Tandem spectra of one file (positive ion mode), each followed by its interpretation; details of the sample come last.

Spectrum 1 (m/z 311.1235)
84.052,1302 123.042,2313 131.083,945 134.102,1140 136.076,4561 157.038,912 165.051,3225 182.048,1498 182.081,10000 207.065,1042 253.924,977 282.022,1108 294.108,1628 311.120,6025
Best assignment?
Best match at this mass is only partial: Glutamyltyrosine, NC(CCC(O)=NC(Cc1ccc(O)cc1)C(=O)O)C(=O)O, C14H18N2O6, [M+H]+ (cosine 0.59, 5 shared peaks). No confident formula. Losses from the precursor: C5H7NO3 to 182.081. Low-mass fragments fit 136.076 C8H10NO+. Commonly read as 136.076 (tyrosine immonium), though other structures fit. Elutes at 0.8 min.

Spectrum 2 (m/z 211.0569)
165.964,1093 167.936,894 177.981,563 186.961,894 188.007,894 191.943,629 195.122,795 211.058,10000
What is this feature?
Ion formula probably C8H12NaO5+. This ion alone may not settle the call. Elutes at 1.6 min.

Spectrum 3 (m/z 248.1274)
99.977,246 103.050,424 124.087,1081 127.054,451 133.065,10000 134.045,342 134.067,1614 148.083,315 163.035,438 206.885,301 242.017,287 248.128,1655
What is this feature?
Ion formula probably C14H18NO3+. Elutes at 3.7 min.
Peaks: 127.054 = C10H7+ loss of C4H11NO3; 133.065 = C9H9O+ loss of C5H9NO2; 248.128 = C14H18NO3+ (precursor)

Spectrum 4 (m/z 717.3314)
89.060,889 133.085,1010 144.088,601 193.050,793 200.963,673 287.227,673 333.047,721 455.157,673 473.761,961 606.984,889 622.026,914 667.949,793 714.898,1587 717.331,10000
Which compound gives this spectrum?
Ion formula probably C32H54NaO16+. This ion alone may not settle the call. Elutes at 3.7 min.

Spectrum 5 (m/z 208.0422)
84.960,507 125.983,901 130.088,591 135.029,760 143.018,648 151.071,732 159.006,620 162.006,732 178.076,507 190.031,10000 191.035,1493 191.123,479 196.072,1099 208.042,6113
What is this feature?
Ion formula probably C10H10NO2S+. Elutes at 3.9 min.
Possible structures for C10H9NO2S [M+H]+ (probability): 0.20 Cc1cc(C(=O)O)c(-n2cccc2)s1; 0.80 other
Peaks: 190.031 = C10H8NOS+ loss of H2O; 208.042 = C10H10NO2S+ (precursor)

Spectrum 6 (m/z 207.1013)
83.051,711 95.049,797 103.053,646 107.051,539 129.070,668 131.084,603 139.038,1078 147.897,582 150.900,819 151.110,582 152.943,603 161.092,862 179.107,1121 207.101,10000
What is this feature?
Ion formula C12H15O3+; adduct and structure open. A better scan would help confirm this. Elutes at 4.6 min.

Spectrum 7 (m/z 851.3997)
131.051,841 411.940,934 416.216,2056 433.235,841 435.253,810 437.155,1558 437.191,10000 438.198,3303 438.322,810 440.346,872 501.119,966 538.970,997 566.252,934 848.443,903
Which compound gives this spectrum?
Ion formula probably C48H60NaO12+. A better scan would help confirm this. Elutes at 5.2 min.
Peaks: 501.119 = C28H21O9+

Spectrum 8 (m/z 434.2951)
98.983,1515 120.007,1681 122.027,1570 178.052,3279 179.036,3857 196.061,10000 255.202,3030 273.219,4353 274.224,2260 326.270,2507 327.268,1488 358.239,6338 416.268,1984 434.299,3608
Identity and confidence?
Ion formula probably C22H44NO5S+. Elutes at 6.3 min.

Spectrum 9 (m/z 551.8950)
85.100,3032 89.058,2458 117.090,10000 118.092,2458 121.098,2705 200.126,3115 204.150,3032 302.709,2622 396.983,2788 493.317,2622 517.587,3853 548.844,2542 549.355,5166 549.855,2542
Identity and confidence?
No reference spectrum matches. No confident formula. Elutes at 7.0 min.

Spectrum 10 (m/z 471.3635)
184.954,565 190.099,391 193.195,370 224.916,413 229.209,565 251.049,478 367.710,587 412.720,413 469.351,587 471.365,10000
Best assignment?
Ion formula probably C25H52NaO6+. This ion alone may not settle the call. Elutes at 7.6 min.

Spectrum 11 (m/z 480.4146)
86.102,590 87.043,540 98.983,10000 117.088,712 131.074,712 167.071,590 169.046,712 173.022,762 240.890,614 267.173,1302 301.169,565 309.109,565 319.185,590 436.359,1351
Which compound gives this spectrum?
Ion formula probably C26H59NO4P+. A better scan would help confirm this. Elutes at 9.0 min.
Possible structures for C26H55O4P [M+NH4]+ (probability): 0.20 didodecyl ethyl phosphate, CCCCCCCCCCCCOP(=O)(OCC)OCCCCCCCCCCCC; 0.80 other
Peaks: 98.983 = H4O4P+; 267.173 = C12H28O4P+

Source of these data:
Organism or sample type: Homo sapiens
MS platform: maXis
Study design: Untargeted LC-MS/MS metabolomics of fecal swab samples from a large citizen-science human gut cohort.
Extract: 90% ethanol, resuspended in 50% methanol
Clinical group: unhealthy (not otherwise specified)
Material: feces
Dataset: AmericanGut3K dataset
